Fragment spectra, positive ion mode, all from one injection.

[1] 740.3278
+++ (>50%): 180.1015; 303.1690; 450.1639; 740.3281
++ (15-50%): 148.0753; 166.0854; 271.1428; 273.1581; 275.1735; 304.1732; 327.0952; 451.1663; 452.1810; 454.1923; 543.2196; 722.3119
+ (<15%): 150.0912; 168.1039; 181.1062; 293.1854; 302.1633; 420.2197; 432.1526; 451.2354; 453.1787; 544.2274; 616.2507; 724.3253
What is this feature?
Tentative formulas, best first: C39H50NO13+ 0.11. Mass differences fit H2O to 722.3119. RT = 6.4 min

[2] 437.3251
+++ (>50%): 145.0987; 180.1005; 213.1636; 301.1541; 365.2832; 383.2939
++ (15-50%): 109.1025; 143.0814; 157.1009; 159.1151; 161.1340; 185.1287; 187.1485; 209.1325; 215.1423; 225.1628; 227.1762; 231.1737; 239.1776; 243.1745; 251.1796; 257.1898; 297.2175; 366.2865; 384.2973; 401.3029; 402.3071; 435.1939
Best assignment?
Likely formula C26H44O5 ([M+H]+, ion C26H45O5+). RT = 6.4 min.
Assigned peaks: 109.1025: C8H13+; 157.1009: C12H13+; 159.1151: C12H15+; 187.1485: C14H19+; 209.1325: C16H17+; 213.1636: C16H21+; 215.1423: C15H19O+; 225.1628: C17H21+; 227.1762: C17H23+; 231.1737: C16H23O+; 239.1776: C18H23+; 365.2832: C26H37O+; 383.2939: C26H39O2+; 401.3029: C26H41O3+

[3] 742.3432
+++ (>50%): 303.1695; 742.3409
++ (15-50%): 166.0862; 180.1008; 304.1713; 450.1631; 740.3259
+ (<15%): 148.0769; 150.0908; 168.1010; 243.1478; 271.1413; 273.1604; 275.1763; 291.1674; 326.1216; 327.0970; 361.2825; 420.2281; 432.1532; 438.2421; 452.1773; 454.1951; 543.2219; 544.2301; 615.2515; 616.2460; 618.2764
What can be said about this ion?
Tentative formulas, best first: C39H52NO13+ 0.21. RT = 6.4 min

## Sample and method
Listed for the study as a whole: Homo sapiens, Rattus norvegicus
Mass spectrometer: maXis
Preparation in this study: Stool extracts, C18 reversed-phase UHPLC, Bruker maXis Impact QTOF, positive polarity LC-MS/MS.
Material: stool
Method: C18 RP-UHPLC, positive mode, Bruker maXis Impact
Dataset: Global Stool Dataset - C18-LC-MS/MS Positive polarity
